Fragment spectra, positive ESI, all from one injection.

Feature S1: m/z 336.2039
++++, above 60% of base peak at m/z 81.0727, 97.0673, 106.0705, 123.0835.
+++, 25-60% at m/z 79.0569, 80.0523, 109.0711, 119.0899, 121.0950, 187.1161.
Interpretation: Formula: undetermined. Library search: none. RT 143 s.

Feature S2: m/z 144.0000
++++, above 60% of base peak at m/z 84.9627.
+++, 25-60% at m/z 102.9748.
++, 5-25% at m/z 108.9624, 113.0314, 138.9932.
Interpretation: Reads as inorganic or metal-containing ion. (p = 0.80). RT 78 s.

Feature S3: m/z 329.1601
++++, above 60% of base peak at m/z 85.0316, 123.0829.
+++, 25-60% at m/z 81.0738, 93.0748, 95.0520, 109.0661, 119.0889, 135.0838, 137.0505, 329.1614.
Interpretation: Tentative composition C16H25O7+. Much of the strong signal is not assigned to this ion. RT 144 s.

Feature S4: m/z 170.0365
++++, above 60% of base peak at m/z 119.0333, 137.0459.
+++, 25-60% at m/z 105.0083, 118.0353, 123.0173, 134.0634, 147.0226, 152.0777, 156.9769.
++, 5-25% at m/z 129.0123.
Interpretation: Tentative composition C8H9ClNO+. Much of the strong signal is not assigned to this ion. RT 19 s.

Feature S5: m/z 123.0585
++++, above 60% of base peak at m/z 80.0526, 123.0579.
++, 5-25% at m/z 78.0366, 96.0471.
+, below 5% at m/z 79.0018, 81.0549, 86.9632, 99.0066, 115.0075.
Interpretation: Precursor loses HCN to 96.0471, HNCO to 80.0526, CH3NO to 78.0366. Formula: undetermined. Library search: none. RT 75 s.

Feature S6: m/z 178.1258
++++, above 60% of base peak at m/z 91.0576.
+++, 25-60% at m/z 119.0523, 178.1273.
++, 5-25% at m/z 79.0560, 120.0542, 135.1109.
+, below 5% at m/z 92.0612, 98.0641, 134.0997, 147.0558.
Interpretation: Precursor loses C3H9N to 119.0523. Ranked ion formulas (unconfirmed): C8H20NOS+ (score 0.34, explains 50%). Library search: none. RT 133 s.

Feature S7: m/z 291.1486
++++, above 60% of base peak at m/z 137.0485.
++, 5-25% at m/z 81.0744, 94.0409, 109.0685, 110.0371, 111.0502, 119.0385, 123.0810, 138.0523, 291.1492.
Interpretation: Formula: undetermined. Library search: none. RT 142 s.

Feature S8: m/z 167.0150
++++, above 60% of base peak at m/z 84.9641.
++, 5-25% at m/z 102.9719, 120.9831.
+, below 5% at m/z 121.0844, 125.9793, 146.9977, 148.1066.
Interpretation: Reads as inorganic or metal-containing ion. (p = 0.80). RT 77 s.

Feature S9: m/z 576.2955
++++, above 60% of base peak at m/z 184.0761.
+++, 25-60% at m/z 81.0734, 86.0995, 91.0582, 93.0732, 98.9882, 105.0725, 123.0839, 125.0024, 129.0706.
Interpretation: Formula: undetermined. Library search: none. RT 146 s.

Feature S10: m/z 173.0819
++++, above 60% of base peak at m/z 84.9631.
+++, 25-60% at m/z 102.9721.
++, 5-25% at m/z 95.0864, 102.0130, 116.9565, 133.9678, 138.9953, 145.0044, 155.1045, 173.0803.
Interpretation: Reads as inorganic or metal-containing ion. (p = 0.80). RT 108 s.

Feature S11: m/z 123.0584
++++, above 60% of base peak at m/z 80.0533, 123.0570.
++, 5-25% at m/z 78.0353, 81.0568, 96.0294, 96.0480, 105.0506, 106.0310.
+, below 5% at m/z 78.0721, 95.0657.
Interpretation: Precursor loses NH3 to 106.0310, HCN to 96.0480, HNCO to 80.0533. Formula: undetermined. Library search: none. RT 97 s.

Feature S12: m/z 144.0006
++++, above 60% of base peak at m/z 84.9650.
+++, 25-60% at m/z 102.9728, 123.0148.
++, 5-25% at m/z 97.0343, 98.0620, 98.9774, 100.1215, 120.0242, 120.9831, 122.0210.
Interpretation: Reads as inorganic or metal-containing ion. This scan alone may not settle the call. (p = 0.76). RT 43 s.

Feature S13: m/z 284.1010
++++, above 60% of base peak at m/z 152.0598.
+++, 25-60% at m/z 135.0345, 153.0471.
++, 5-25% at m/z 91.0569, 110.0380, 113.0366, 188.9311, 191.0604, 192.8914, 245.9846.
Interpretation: Precursor loses C5H8O4 to 152.0598. Ion C10H14N5O5+, likely [M+H]+ of C10H13N5O5; structure open. Much of the strong signal is not assigned to this ion. RT 40 s.

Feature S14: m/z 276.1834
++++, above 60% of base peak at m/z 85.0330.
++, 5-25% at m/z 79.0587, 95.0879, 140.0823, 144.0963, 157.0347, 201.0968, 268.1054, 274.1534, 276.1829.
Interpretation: Formula: undetermined. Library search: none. RT 136 s.

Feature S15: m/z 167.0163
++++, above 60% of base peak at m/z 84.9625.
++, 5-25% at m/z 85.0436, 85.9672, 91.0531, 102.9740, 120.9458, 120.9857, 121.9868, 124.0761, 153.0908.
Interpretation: Reads as inorganic or metal-containing ion. (p = 0.80). RT 108 s.

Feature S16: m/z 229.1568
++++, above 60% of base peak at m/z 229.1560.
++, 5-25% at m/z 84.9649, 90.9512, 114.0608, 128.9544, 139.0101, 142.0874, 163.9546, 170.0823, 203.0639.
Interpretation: Precursor loses C3H9N to 170.0823. Tentative composition C11H21N2O3+. This scan alone may not settle the call. Much of the strong signal is not assigned to this ion. RT 52 s.

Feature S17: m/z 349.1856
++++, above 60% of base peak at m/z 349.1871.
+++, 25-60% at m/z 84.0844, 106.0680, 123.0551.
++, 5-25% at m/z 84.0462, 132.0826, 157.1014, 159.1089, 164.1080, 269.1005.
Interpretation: Formula: undetermined. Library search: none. RT 137 s.

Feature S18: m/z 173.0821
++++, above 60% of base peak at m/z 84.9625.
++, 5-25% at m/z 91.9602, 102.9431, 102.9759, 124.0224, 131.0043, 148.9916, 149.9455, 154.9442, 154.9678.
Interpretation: Tentative composition C8H13O4+. This scan alone may not settle the call. Much of the strong signal is not assigned to this ion. RT 43 s.

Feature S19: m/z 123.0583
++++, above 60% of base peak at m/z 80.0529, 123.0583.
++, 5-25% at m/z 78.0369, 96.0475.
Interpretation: Precursor loses HCN to 96.0475, HNCO to 80.0529. Formula: undetermined. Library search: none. RT 20 s.

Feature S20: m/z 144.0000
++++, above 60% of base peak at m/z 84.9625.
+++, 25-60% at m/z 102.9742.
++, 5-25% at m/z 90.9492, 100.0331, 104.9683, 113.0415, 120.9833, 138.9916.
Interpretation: Reads as inorganic or metal-containing ion. (p = 0.80). RT 110 s.

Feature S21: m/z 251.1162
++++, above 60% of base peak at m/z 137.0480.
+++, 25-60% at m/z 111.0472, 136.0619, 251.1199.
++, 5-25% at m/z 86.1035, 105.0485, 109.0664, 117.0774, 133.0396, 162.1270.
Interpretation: Ion C11H15N4O3+, likely [M+H]+ of C11H14N4O3; structure open. This scan alone may not settle the call. (p = 0.85). RT 134 s.

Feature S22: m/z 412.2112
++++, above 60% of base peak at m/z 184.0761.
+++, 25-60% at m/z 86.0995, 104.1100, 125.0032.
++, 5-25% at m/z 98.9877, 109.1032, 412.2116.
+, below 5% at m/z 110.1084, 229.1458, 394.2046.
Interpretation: Ion C17H35NO8P+, likely [M+H]+ of C17H34NO8P; structure open. This scan alone may not settle the call. (p = 0.71). RT 139 s.

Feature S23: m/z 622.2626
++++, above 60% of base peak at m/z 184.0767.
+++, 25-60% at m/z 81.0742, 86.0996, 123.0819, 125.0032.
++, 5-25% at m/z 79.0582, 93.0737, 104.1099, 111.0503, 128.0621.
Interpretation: Formula: undetermined. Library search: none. RT 144 s.

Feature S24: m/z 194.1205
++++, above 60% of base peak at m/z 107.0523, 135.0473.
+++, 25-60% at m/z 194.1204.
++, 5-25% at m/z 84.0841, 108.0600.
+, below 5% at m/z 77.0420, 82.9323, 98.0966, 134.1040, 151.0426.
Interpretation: Precursor loses C3H9N to 135.0473. Ranked ion formulas (unconfirmed): C8H20NO2S+ (score 0.36, explains 54%). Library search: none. RT 131 s.

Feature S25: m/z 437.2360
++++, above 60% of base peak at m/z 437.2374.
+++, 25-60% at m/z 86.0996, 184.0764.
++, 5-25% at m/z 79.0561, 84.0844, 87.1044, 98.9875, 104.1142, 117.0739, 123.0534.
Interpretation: Formula: undetermined. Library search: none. RT 138 s.

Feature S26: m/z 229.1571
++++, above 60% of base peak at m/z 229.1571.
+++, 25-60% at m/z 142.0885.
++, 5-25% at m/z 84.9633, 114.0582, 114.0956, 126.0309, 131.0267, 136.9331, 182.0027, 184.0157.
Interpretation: Formula: undetermined. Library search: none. RT 21 s.

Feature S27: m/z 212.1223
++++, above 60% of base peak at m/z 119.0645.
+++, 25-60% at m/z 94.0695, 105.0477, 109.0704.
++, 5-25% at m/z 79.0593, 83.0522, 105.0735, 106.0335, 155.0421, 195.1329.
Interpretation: Main product ions: 119.0645 C4H11N2S+, 105.0735 C5H13S+, 105.0477 C3H9N2S+. [M+H]+ of C10H17N3S; best candidate, uncertain: Pramipexole, CCCNC1CCc2nc(N)sc2C1. Much of the strong signal is not assigned to this ion. RT 141 s.

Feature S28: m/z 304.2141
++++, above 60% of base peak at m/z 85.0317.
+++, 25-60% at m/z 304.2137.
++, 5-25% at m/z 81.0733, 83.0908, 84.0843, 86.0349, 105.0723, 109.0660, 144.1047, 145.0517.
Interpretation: The ion is C15H30NO5+. This scan alone may not settle the call. Much of the strong signal is not assigned to this ion. RT 140 s.

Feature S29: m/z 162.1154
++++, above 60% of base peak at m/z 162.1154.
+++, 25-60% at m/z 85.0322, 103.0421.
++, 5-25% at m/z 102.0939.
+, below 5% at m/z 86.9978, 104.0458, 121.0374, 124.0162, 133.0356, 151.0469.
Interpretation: Precursor loses C3H9N to 103.0421, C2H4O2 to 102.0939. Formula: undetermined. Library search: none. RT 19 s.

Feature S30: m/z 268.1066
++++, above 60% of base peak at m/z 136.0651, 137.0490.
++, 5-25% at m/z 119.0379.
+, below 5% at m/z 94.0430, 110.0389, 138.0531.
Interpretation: Precursor loses C5H8O4 to 136.0651. Tentative composition C10H14N5O4+. This scan alone may not settle the call. Much of the strong signal is not assigned to this ion. RT 44 s.

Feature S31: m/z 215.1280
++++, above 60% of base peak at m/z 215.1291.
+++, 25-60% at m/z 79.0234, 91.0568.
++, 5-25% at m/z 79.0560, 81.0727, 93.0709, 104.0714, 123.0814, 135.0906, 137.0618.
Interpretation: Tentative composition C11H19O4+. This spectrum alone may not be enough to confirm it. Much of the strong signal is not assigned to this ion. RT 139 s.

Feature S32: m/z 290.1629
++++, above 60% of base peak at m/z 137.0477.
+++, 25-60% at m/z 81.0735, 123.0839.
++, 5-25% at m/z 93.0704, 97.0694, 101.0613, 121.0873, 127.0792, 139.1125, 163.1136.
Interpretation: Formula: undetermined. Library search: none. RT 139 s.

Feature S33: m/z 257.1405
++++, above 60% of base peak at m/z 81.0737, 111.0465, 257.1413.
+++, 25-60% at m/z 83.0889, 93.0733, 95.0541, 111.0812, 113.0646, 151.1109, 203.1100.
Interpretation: Precursor loses C6H10O4 to 111.0812. Formula: undetermined. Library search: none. RT 144 s.

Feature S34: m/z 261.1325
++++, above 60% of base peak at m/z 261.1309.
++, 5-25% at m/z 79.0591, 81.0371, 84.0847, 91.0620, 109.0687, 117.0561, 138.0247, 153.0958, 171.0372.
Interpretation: Formula: undetermined. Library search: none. RT 135 s.

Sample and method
Organism: Mus musculus
MS platform: maXis
Study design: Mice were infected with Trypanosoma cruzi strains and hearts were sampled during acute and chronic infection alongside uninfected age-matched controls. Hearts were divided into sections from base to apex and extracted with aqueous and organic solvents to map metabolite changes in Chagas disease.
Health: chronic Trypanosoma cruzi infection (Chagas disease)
Material: heart tissue
Dataset: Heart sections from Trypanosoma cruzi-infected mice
